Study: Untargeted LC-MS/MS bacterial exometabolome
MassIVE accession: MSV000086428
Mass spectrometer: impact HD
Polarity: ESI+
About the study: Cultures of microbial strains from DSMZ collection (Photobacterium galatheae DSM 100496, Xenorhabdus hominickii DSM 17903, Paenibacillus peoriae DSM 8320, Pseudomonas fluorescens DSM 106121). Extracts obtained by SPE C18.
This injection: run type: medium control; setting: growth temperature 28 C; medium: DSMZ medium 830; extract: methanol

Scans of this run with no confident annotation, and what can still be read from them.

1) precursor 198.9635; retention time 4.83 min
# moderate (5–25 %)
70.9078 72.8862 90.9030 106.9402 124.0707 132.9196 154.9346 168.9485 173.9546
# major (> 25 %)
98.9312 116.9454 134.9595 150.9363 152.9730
Likely inorganic or metal-containing ion.

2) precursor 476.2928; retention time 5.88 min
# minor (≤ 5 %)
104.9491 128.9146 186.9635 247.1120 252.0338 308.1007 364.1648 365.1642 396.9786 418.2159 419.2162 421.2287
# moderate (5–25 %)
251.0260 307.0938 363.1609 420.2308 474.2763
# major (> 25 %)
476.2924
Neutral losses: C4H8 to 420.2308. Formula candidates: C29H38N3O3+, score 0.17.

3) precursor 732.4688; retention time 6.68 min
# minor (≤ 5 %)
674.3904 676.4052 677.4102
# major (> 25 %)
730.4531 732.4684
Neutral losses: C4H8 to 676.4052. Formula candidates: C41H66NO10+, score 0.13.

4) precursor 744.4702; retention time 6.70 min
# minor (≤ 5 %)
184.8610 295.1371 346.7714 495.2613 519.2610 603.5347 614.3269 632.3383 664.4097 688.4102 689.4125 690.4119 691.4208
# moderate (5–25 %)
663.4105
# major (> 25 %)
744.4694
Formula candidates: C42H66NO10+, score 0.13.

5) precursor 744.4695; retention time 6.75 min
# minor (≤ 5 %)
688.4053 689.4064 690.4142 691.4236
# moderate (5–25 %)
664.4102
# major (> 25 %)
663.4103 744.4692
Neutral losses: C4H8 to 688.4053. Formula candidates: C40H67NNaO10+, score 0.19.

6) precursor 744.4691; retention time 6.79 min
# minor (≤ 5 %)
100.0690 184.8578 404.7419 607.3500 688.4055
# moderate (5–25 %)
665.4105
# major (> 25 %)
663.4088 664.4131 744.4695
Formula candidates: C42H66NO10+, score 0.17.

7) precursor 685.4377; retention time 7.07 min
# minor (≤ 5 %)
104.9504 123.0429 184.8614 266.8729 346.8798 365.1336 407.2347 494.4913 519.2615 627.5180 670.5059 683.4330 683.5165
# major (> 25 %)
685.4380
Ion formula probably C42H63NaO4P+. Another ion of the same compound would help confirm this.

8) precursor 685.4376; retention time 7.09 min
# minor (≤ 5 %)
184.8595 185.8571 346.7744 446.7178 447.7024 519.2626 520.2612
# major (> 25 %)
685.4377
Ion formula probably C42H63NaO4P+. Another ion of the same compound would help confirm this.

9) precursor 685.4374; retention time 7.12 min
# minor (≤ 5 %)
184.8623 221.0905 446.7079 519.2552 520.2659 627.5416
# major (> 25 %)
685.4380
Ion formula probably C42H63NaO4P+. Another ion of the same compound would help confirm this.

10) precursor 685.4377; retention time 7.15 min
# minor (≤ 5 %)
184.8584 519.2601 [C30H41NaO4P+] 520.2614
# major (> 25 %)
685.4379 [C42H63NaO4P+ (precursor)]
[M+Na]+ of C42H63O4P; best candidate, uncertain: Tris(2,4-di-tert-butylphenyl)phosphate, CC(C)(C)c1ccc(OP(=O)(Oc2ccc(C(C)(C)C)cc2C(C)(C)C)Oc2ccc(C(C)(C)C)cc2C(C)(C)C)c(C(C)(C)C)c1. Likely class: Organic phosphoric acids and derivatives. Another ion of the same compound would help confirm this.

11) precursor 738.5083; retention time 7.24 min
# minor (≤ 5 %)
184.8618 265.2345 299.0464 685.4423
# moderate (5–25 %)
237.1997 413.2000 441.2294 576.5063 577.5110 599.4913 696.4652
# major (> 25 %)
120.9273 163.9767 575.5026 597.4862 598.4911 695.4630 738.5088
Ion formula probably C41H73NO8P+.

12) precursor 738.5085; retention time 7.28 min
# minor (≤ 5 %)
181.9952 237.1956 299.0437 599.4941
# moderate (5–25 %)
138.9428 [CO6P+] 145.9618 413.2001 577.5094 696.4706 697.4639
# major (> 25 %)
120.9275 163.9771 575.5015 [C37H67O4+] 576.5042 597.4824 598.4867 695.4648 [C39H68O8P+ (loss of C2H5N)] 738.5101 [C41H73NO8P+ (precursor)]
Ion formula probably C41H73NO8P+.

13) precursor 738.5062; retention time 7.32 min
# minor (≤ 5 %)
615.4960 [C37H68NaO5+]
# moderate (5–25 %)
138.9424 [CO6P+] 181.9903 184.8603 413.1998 459.2426 576.5026 577.5087 599.4934 696.4691 697.4658
# major (> 25 %)
120.9267 163.9757 [C3H3NO5P+] 575.5005 597.4865 598.4893 695.4621 [C37H69NaO8P+ (loss of C2H5N)] 738.5089 [C39H74NNaO8P+ (precursor)]
A weak lead: PE 34:2, C39H74NO8P, [M+Na]+. Another ion of the same compound would help confirm this.

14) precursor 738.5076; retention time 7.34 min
# minor (≤ 5 %)
441.2340 577.5151 587.5494 615.5038
# moderate (5–25 %)
145.9632 [C3HNO4P+] 181.9882 184.8601 237.1986 413.1959 576.5062 696.4665
# major (> 25 %)
120.9270 163.9769 575.5021 597.4854 598.4887 695.4672 [C37H69NaO8P+ (loss of C2H5N)] 738.5059 [C39H74NNaO8P+ (precursor)]
Ion formula probably C39H74NNaO8P+. Another ion of the same compound would help confirm this.

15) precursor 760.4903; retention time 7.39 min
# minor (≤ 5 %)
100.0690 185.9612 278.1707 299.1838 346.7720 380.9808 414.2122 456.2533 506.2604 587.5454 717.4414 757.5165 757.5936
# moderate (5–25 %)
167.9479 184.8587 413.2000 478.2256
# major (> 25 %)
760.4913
Ion formula probably C41H72NNaO8P+. This scan alone may not settle the call.

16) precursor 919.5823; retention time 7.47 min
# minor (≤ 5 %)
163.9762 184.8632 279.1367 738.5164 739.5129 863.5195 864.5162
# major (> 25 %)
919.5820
Neutral losses: C4H8 to 863.5195, C6H12O6 to 739.5129.

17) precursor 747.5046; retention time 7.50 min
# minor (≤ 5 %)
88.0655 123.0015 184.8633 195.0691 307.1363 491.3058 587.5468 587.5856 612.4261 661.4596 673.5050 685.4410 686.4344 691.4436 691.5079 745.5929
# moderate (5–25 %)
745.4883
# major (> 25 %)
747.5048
Neutral losses: C4H8 to 691.4436, C2H2O3 to 673.5050.

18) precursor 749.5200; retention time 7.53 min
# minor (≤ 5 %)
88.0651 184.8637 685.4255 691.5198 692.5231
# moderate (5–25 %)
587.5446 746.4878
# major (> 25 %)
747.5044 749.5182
Formula candidates: C41H74NaO10+, score 0.09.

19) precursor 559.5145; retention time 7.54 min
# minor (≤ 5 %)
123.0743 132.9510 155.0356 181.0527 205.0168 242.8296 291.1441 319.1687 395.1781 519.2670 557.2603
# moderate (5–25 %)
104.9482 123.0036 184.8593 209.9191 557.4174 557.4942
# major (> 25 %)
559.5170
Likely inorganic or metal-containing ion. This scan alone may not settle the call.

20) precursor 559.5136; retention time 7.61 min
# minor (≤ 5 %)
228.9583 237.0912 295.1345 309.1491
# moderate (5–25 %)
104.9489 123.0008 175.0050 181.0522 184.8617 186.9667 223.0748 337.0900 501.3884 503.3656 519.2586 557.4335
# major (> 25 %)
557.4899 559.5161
Likely inorganic or metal-containing ion. This scan alone may not settle the call.

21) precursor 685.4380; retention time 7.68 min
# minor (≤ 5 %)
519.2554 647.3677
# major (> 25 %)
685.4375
Ion formula probably C42H63NaO4P+. Another ion of the same compound would help confirm this.

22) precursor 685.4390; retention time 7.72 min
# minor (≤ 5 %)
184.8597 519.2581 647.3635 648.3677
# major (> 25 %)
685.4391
Ion formula probably C42H63NaO4P+. Another ion of the same compound would help confirm this.

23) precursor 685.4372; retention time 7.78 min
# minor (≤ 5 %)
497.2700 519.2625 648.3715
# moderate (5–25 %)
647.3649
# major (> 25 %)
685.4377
Ion formula probably C42H63NaO4P+. Another ion of the same compound would help confirm this.

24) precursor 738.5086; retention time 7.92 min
# moderate (5–25 %)
74.0465 145.9633 [C3HNO4P+] 181.0515 184.8602 237.0885 [C9H18O5P+] 237.2005 268.9789 413.1997 576.4991 [C36H66NO4+] 607.3877 [C38H56O4P+] 696.4686
# major (> 25 %)
120.9266 163.9765 575.5020 [C37H67O4+] 597.4846 598.4883 695.4690 [C39H68O8P+ (loss of C2H5N)] 738.5107 [C41H73NO8P+ (precursor)]
Ion formula probably C41H73NO8P+.

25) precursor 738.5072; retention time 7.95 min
# moderate (5–25 %)
135.0815 [C9H11O+] 138.9396 186.9738 228.9565 413.1996 576.5029 577.5137 598.4890 599.4954 615.4933 696.4651 [C38H67NO8P+ (loss of C3H6)] 735.4993
# major (> 25 %)
120.9273 163.9768 575.5035 [C37H67O4+] 597.4868 [C39H65O4+] 695.4681 [C39H68O8P+ (loss of C2H5N)] 738.5114 [C41H73NO8P+ (precursor)]
Ion formula probably C41H73NO8P+.
